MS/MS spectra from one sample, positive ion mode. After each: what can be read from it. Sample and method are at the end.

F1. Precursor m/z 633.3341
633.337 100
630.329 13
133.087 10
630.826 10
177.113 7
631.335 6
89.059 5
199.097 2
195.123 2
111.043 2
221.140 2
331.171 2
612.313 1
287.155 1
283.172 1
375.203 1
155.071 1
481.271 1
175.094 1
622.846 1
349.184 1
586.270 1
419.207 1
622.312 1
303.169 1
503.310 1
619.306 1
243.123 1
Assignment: By mass alone: 133.087 C6H13O3+, 89.059 C4H9O2+. Retention time: 238 s.

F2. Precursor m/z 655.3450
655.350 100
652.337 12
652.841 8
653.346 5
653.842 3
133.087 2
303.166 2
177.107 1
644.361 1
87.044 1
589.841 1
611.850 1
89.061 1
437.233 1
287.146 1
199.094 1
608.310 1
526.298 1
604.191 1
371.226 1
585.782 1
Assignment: Ion formula probably C28H56NaO15+. A better scan would help confirm this. Retention time: 238 s.

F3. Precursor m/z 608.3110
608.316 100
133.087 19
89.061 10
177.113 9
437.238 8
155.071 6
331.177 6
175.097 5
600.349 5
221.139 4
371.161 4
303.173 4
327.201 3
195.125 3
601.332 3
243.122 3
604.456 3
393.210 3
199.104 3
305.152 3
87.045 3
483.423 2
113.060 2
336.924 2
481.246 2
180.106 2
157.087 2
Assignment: By mass alone: 157.087 C8H13O3+, 133.087 C6H13O3+, 113.060 C6H9O2+, 89.061 C4H9O2+. Retention time: 238 s.

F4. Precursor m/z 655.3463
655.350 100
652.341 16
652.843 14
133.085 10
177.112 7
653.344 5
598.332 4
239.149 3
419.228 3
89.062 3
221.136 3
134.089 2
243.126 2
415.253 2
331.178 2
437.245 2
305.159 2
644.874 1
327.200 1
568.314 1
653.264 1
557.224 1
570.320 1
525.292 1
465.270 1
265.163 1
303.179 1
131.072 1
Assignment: Ion formula probably C28H56NaO15+. A better scan would help confirm this. Retention time: 239 s.

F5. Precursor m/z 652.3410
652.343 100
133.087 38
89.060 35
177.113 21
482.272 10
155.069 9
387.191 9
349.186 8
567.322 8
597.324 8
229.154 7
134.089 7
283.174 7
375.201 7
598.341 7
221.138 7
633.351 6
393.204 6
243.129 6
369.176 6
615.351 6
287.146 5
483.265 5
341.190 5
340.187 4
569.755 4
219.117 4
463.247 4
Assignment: By mass alone: 133.087 C6H13O3+, 89.060 C4H9O2+. Retention time: 240 s.

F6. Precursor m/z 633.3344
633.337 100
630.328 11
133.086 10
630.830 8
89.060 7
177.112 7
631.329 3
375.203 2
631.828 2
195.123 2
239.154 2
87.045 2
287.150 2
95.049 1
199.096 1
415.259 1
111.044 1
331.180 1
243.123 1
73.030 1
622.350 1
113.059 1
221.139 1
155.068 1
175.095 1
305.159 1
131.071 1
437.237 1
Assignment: By mass alone: 131.071 C6H11O3+, 89.060 C4H9O2+, 87.045 C4H7O2+. Retention time: 240 s.

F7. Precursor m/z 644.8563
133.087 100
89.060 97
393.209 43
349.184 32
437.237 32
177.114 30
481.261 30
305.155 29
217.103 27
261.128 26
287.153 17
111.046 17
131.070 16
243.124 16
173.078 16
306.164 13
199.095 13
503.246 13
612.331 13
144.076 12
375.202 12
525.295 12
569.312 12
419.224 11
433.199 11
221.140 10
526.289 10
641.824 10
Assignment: By mass alone: 133.087 C6H13O3+, 89.060 C4H9O2+. Retention time: 241 s.

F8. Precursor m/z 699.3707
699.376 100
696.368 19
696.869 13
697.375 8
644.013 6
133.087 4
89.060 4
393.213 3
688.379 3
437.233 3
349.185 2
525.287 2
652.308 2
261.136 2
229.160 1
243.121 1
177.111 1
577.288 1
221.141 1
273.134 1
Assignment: By mass alone: 133.087 C6H13O3+, 89.060 C4H9O2+. Retention time: 241 s.

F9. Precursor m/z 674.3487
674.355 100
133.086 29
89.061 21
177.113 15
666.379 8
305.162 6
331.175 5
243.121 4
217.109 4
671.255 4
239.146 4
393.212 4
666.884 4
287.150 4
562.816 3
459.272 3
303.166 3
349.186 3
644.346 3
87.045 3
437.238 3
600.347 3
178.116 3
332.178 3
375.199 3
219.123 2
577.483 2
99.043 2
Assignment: Ion formula probably C37H48N5O7+. The call may need more than this one scan. Retention time: 242 s.
Peak assignments: 99.043 C5H7O2+; 217.109 C11H13N4O+; 219.123 C10H19O5+; 243.121 C10H17N3O4+•; 303.166 C12H23N4O5+; 331.175 C16H27O7+; 393.212 C19H29N4O5+; 437.238 C21H33N4O6+; 459.272 C34H35O+; 600.347 C36H46N3O5+ (loss of CH2N2O2); 644.346 C36H46N5O6+ (loss of CH2O); 674.355 C37H48N5O7+ precursor
Structure candidates for C37H47N5O7 [M+H]+, most likely first: COn1cc(CC2NC(=O)C(CCCCCC(=O)C(C)O)NC(=O)C3CCCCN3C(=O)C(Cc3ccccc3)NC2=O)c2ccccc21 (in silico), p=13%; other, p=87%

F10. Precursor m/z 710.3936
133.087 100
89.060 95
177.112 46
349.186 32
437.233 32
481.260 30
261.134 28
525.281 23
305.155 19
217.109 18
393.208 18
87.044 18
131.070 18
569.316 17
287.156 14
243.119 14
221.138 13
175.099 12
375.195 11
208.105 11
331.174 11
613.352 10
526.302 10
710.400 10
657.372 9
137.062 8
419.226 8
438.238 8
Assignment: By mass alone: 133.087 C6H13O3+, 89.060 C4H9O2+, 87.044 C4H7O2+. Retention time: 246 s.

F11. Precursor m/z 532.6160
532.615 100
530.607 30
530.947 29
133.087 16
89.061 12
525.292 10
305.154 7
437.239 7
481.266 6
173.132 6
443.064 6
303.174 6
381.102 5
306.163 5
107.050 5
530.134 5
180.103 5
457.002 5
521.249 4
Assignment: By mass alone: 133.087 C6H13O3+, 107.050 C7H7O+, 89.061 C4H9O2+. Retention time: 249 s.

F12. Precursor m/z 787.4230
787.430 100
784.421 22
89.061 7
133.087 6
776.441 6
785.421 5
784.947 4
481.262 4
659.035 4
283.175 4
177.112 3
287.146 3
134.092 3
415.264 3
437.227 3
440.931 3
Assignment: By mass alone: 133.087 C6H13O3+, 89.061 C4H9O2+. Retention time: 250 s.

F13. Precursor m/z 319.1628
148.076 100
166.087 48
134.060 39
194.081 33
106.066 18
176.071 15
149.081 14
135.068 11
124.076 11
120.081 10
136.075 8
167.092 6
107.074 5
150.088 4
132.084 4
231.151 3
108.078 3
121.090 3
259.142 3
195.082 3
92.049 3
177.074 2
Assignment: C17H23N2O4+; most likely C17H22N2O4 as [M+H]+. No structure assigned. Retention time: 254 s.
Peak assignments: 106.066 C7H8N+; 120.081 C8H10N+; 124.076 C7H10NO+; 134.060 C8H8NO+; 135.068 C8H9NO+•; 136.075 C8H10NO+; 148.076 C9H10NO+; 166.087 C9H12NO2+; 176.071 C10H10NO2+; 194.081 C10H12NO3+

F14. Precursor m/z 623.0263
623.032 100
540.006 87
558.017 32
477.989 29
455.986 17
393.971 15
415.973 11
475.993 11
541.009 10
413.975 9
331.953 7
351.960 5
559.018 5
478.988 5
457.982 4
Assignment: Likely inorganic or metal-containing ion. Retention time: 260 s.

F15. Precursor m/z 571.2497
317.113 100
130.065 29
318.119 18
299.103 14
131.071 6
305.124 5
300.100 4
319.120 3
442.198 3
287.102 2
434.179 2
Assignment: C32H35N4O6+; most likely C32H34N4O6 as [M+H]+. No structure assigned. Retention time: 268 s.
Peak assignments: 130.065 C9H8N+; 299.103 C16H15N2O4+; 305.124 C14H17N4O4+; 317.113 C16H17N2O5+

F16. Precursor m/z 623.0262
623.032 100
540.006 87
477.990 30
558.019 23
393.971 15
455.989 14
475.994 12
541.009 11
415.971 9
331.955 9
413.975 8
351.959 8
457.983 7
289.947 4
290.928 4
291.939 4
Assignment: Likely inorganic or metal-containing ion. A better scan would help confirm this. Retention time: 289 s.

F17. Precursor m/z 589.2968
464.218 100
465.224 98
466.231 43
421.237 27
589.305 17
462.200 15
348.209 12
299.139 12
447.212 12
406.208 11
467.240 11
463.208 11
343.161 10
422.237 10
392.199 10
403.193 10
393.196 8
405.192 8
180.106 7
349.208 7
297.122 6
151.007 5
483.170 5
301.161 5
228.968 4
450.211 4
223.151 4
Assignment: C33H41N4O6+; most likely C33H40N4O6 as [M+H]+. No structure assigned. Retention time: 291 s.
Peak assignments: 299.139 C17H19N2O3+; 301.161 C22H21O+; 343.161 C14H23N4O6+; 349.208 C14H29N4O6+; 392.199 C23H26N3O3+; 403.193 C26H27O4+; 405.192 C23H25N4O3+; 406.208 C28H26N2O+•; 422.237 C29H30N2O+•; 464.218 C26H30N3O5+; 467.240 C26H33N3O5+•; 589.305 C33H41N4O6+ precursor
Structure candidates for C33H40N4O6 [M+H]+, most likely first: CC=C1C(=CC2=NC(=Cc3[nH]c(CC4NC(=O)C(CC)=C4C)c(C)c3CCC(=O)O)C(CCC(=O)O)=C2C)NC(=O)C1C (in silico), p=13%; other, p=87%

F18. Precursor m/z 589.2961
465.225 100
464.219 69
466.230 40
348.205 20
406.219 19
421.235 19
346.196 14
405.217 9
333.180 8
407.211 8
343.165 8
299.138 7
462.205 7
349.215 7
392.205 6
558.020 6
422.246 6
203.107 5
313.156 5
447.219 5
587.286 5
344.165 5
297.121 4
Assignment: C33H41N4O6+; most likely C33H40N4O6 as [M+H]+. No structure assigned. Retention time: 292 s.
Peak assignments: 203.107 C13H15O2+; 297.121 C12H17N4O5+; 299.138 C17H19N2O3+; 313.156 C18H21N2O3+; 333.180 C18H25N2O4+; 343.165 C19H23N2O4+; 344.165 C23H22NO2+; 346.196 C24H26O2+•; 348.205 C19H28N2O4+•; 349.215 C19H29N2O4+; 406.219 C29H28NO+; 421.235 C22H33N2O6+; 422.246 C25H32N3O3+; 447.219 C28H31O5+; 464.219 C26H30N3O5+; 465.225 C26H31N3O5+•
Structure candidates for C33H40N4O6 [M+H]+, most likely first: CC=C1C(=CC2=NC(=Cc3[nH]c(CC4NC(=O)C(CC)=C4C)c(C)c3CCC(=O)O)C(CCC(=O)O)=C2C)NC(=O)C1C (in silico), p=13%; other, p=87%

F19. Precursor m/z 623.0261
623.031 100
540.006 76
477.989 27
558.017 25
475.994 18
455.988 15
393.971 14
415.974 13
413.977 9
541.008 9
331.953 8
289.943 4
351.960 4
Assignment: Likely inorganic or metal-containing ion. A better scan would help confirm this. Retention time: 322 s.

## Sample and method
Source: Homo sapiens
Instrument: maXis
Material: feces
Clinical group: ulcerative colitis
Study: IBD 200 Human Fecal and Serum Samples 020520
